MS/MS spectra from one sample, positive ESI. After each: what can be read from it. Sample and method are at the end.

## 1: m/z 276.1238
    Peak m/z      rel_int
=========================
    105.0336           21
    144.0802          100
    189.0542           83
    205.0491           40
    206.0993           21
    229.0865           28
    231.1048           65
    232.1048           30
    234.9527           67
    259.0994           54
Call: Tentative composition C15H18NO4+. Elutes at 295 s.

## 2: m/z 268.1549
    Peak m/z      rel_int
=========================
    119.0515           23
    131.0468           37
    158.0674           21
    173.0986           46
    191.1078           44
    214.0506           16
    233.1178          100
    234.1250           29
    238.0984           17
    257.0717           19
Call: Tentative composition C14H22NO4+. Much of the strong signal is not assigned to this ion. Elutes at 298 s.

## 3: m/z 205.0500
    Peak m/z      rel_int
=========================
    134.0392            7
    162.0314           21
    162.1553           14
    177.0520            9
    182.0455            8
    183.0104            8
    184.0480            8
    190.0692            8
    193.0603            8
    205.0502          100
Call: Ion formula C11H9O4+; adduct and structure open. May be an in-source fragment. Elutes at 308 s.

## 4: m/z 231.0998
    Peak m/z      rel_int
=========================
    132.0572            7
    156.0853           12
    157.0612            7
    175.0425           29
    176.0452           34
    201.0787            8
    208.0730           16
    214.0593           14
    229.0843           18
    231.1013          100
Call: Fragments with one fitting formula: 157.0612 C6H9N2O3+. Elutes at 314 s.

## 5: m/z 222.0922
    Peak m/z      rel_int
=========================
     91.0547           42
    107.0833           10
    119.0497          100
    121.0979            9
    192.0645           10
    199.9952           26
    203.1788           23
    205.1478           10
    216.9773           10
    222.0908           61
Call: Tentative composition C15H12NO+. (p = 0.66). Elutes at 338 s.
Peak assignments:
- 222.0908 C15H12NO+ precursor
- 119.0497 C8H7O+
- 91.0547 C7H7+

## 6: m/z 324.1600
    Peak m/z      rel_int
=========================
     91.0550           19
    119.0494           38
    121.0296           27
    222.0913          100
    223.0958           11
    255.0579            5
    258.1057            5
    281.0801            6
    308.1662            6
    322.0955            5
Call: Tentative formulas, best first: C20H22NO3+ (score 0.10, explains 27%). Elutes at 338 s.

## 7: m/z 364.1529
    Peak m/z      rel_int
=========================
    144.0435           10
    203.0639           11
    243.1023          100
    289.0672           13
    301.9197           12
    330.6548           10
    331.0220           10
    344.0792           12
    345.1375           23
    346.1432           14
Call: Tentative composition C20H23NNaO4+. Elutes at 339 s.

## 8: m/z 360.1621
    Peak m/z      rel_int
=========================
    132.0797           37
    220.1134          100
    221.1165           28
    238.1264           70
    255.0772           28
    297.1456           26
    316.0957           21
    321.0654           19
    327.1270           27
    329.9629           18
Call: Unassigned. Elutes at 344 s.

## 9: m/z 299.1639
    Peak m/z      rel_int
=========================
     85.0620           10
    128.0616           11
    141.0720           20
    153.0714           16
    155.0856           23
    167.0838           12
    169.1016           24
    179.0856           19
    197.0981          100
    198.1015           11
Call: Fragments with one fitting formula: 169.1016 C13H13+, 155.0856 C12H11+. Elutes at 345 s.

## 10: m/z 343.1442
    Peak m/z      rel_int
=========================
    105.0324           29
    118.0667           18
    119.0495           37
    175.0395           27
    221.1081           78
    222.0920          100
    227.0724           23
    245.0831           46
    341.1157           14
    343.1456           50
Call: Tentative composition C22H19N2O2+. A better scan would help confirm this. (p = 0.66). Elutes at 353 s.
Peak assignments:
- 343.1456 C22H19N2O2+ precursor
- 245.0831 C17H11NO+•
- 227.0724 C17H9N+•
- 222.0920 C15H12NO+
- 221.1081 C15H13N2+
- 119.0495 C8H7O+

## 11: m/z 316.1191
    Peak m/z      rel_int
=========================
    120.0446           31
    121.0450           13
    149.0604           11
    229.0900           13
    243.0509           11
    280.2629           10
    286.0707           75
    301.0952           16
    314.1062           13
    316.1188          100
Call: Tentative composition C17H18NO5+. (p = 0.84). Elutes at 359 s.
Peak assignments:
- 316.1188 C17H18NO5+ precursor
- 301.0952 C16H15NO5+•
- 286.0707 C15H12NO5+ loss of C2H6
- 149.0604 C9H9O2+
- 120.0446 C7H6NO+

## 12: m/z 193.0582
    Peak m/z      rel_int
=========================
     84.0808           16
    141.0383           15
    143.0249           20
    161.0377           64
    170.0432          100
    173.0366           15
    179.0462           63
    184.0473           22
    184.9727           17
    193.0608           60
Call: Fragments with one fitting formula: 84.0808 C5H10N+. Elutes at 374 s.

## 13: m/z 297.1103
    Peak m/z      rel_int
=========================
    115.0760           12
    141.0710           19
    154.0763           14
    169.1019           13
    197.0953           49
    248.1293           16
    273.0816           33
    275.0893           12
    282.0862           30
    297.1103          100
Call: Tentative composition C16H18NaO4+. A better scan would help confirm this. Elutes at 375 s.

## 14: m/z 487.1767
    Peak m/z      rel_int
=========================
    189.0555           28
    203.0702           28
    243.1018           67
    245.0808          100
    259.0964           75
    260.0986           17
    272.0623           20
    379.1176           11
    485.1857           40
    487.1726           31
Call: Ion C29H27O7+, likely [M+H]+ of C29H26O7; structure open. (p = 0.84). Elutes at 390 s.
Peak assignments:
- 487.1726 C29H27O7+ precursor
- 379.1176 C22H19O6+
- 259.0964 C15H15O4+
- 245.0808 C14H13O4+
- 243.1018 C15H15O3+
- 203.0702 C12H11O3+
- 189.0555 C11H9O3+

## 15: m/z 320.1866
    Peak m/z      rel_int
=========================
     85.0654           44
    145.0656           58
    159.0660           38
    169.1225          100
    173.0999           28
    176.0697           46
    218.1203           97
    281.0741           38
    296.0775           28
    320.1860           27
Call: Ion C18H26NO4+, likely [M+H]+ of C18H25NO4; structure open. Much of the strong signal is not assigned to this ion. Elutes at 391 s.

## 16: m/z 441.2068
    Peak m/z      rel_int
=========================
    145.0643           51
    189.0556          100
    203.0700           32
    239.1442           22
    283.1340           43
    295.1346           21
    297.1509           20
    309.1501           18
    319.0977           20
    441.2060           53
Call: Probably not a sample metabolite as such: calcium adduct ion, CaC17H39NO7S+. (p = 0.61). Elutes at 397 s.

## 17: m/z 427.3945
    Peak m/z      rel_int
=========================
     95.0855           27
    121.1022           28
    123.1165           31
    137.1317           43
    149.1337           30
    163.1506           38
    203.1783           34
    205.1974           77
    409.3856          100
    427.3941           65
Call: Ion formula C30H51O+; adduct and structure open. Elutes at 419 s.

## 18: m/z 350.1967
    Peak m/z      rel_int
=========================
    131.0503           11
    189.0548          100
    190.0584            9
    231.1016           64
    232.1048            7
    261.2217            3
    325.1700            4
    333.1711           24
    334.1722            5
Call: Tentative formulas, best first: C19H28NO5+ (score 0.50, explains 44%). Elutes at 422 s.

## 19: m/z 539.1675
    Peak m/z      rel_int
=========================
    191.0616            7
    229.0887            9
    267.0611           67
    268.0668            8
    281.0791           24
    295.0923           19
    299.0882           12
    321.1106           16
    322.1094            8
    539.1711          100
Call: Tentative composition C30H28NaO8+. A better scan would help confirm this. Elutes at 433 s.

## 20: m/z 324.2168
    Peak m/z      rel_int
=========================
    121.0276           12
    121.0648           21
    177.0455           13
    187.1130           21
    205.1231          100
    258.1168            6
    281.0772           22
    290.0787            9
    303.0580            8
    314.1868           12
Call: Tentative composition C18H30NO4+. A better scan would help confirm this. (p = 0.76). Elutes at 440 s.
Peak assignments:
- 205.1231 C13H17O2+
- 121.0648 C8H9O+

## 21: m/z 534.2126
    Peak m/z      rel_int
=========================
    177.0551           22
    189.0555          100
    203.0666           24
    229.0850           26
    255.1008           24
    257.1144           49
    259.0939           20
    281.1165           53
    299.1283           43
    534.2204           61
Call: Tentative formulas, best first: C22H36N3O10S+ (score 0.21, explains 88%). Elutes at 446 s.

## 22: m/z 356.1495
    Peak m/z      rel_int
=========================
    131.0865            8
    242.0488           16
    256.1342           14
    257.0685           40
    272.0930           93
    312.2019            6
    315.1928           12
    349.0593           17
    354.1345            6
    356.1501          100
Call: Tentative composition C20H22NO5+. A better scan would help confirm this. (p = 0.77). Elutes at 451 s.
Peak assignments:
- 356.1501 C20H22NO5+ precursor
- 272.0930 C15H14NO4+ loss of C5H8O
- 257.0685 C14H11NO4+•
- 256.1342 C16H18NO2+
- 131.0865 C10H11+

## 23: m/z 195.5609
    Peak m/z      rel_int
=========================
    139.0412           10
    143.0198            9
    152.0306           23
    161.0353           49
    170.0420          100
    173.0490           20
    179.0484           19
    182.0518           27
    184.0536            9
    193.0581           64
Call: No confident match or formula. Elutes at 451 s.

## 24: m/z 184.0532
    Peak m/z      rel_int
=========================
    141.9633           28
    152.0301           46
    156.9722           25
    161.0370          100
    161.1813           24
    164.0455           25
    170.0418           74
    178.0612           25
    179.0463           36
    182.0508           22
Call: Fragments with one fitting formula: 164.0455 C7H6N3O2+. Elutes at 452 s.

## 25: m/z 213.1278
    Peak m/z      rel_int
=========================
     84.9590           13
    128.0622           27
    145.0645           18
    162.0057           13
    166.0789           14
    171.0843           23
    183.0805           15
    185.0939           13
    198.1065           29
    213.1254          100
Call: Losses from the precursor: C5H8 to 145.0645. Elutes at 459 s.

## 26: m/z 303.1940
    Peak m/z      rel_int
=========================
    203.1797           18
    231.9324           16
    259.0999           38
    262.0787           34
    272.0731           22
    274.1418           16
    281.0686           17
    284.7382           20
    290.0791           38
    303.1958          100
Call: Unassigned. Elutes at 461 s.

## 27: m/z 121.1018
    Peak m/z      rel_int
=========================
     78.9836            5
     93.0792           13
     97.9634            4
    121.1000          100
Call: Tentative composition C9H13+. May be an in-source fragment. Elutes at 462 s.

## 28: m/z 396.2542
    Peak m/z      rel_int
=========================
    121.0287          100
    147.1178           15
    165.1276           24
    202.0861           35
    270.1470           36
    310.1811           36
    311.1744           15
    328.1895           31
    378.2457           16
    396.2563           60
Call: Ion C25H34NO3+, likely [M+H]+ of C25H33NO3; structure open. A better scan would help confirm this. (p = 0.74). Elutes at 488 s.
Peak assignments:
- 396.2563 C25H34NO3+ precursor
- 310.1811 C20H24NO2+ loss of C5H10O
- 202.0861 C12H12NO2+
- 165.1276 C11H17O+
- 147.1178 C11H15+
- 121.0287 C7H5O2+

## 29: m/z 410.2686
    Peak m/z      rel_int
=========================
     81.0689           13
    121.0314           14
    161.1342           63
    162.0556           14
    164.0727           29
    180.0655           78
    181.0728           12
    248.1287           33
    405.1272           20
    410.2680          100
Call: Unassigned. Elutes at 493 s.

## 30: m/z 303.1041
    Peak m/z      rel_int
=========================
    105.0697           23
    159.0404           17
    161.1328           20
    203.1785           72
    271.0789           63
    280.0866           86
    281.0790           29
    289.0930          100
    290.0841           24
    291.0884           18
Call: Fragments with one fitting formula: 161.1328 C12H17+, 105.0697 C8H9+. Elutes at 507 s.

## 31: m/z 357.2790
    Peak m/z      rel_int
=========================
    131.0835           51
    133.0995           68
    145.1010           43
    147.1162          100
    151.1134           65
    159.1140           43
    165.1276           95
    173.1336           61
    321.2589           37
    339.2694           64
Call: Tentative composition C24H37O2+. A better scan would help confirm this. Elutes at 524 s.

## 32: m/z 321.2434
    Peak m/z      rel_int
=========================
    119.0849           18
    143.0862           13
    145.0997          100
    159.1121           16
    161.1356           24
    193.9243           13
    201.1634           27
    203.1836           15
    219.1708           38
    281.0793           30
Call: Ion C20H33O3+, likely [M+H]+ of C20H32O3; structure open. Much of the strong signal is not assigned to this ion. Elutes at 535 s.

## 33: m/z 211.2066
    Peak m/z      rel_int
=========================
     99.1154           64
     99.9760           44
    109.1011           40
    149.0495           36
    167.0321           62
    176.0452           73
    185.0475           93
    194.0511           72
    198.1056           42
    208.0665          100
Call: Tentative composition C14H27O+. Another ion of the same compound would help confirm this. Much of the strong signal is not assigned to this ion. Elutes at 541 s.

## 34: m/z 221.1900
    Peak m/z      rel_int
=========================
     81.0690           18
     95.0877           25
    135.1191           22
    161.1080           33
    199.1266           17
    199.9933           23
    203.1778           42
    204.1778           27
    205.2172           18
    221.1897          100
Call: Unknown. Elutes at 549 s.

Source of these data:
Source: Citrus sinensis
Acquired on: maXis 4G
Preparation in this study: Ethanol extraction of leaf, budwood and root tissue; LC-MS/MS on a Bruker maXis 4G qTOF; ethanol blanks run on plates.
Material: Roots
Disease rating: 2
Health: Survivor
Genotype: rootstock Sour Orange
Setting: orchard grove
Strain: Parson Brown scion
Extract: ethanol
Study: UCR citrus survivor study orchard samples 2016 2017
